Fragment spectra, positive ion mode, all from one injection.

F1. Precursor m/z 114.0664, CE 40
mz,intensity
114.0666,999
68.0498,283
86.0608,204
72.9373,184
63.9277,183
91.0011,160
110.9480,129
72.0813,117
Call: C4H8N3O+; most likely C4H7N3O as [M+H]+. No structure assigned. tR 14.3 min.

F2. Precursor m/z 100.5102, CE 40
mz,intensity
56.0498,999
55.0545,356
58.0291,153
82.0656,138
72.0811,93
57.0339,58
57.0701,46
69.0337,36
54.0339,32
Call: No annotation. The spectrum may be mixed. tR 14.3 min.

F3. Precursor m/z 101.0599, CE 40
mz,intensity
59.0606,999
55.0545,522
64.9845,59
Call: C5H9O2+; most likely C5H8O2 as [M+H]+. No structure assigned. Some main peaks are unassigned, so the spectrum may be mixed. The spectrum may be mixed. tR 14.3 min.

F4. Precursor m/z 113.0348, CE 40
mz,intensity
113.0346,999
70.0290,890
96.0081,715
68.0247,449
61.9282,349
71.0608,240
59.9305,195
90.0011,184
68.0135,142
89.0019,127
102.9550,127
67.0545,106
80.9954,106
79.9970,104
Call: Tentatively Uracil, O=c1cc[nH]c(=O)[nH]1 (C4H4N2O2, [M+H]+). tR 14.4 min.

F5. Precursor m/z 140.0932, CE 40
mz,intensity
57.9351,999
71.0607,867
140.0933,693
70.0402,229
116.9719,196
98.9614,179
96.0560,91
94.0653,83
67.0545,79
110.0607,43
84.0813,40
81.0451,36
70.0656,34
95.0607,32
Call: C5H10N5+; most likely C5H9N5 as [M+H]+. No structure assigned. The spectrum may be mixed. tR 14.4 min.

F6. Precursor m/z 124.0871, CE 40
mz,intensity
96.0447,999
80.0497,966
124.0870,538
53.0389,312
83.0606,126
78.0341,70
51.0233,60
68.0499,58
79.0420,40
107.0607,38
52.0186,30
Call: C6H10N3+; most likely C6H9N3 as [M+H]+. No structure assigned. The spectrum may be mixed. tR 14.4 min.
Candidates for C6H9N3 [M+H]+, with the chance of each: benzene-1,3,5-triamine, Nc1cc(N)cc(N)c1 (0.12) | 2,5-dimethylpyrimidin-4-amine, Cc1ncc(C)c(N)n1 (0.05) | 2-amino-4,6-dimethylpyrimidine, Cc1cc(C)nc(N)n1 (0.04) | something else (0.79)
Peaks: 124.0870 C6H10N3+ (precursor) | 83.0606 C4H7N2+ loss of C2H3N | 80.0497 C5H6N+ loss of CH4N2 | 78.0341 C5H4N+ loss of CH6N2 | 68.0499 C4H6N+ loss of C2H4N2 | 53.0389 C4H5+ loss of C2H5N3 | 51.0233 C4H3+ loss of C2H7N3

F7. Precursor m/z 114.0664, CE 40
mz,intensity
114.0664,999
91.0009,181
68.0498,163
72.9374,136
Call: C4H8N3O+; most likely C4H7N3O as [M+H]+. No structure assigned. tR 14.4 min.

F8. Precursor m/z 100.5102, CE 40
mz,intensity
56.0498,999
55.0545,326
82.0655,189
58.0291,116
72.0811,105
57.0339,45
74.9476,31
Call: Unknown. The spectrum may be mixed. tR 14.4 min.

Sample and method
Organism or sample type: Homo sapiens
Mass spectrometer: Thermo Fusion Tribrid Orbitrap
Study design: Untargeted metabolomics of human feces was used to find candidate activators of the aryl hydrocarbon receptor produced by gut microbiota. Feces came from people at risk for cardiovascular disease in a crossover feeding trial with defined diets.
Extract: 80% methanol with 0.1% formic acid
Material: feces
Run details: chromatography: Reversed phase; BEH C18 column (2.1 × 100 mm, 1.7 µm particle size; ); treatment: defined diet
Title: Global profiling for human feces
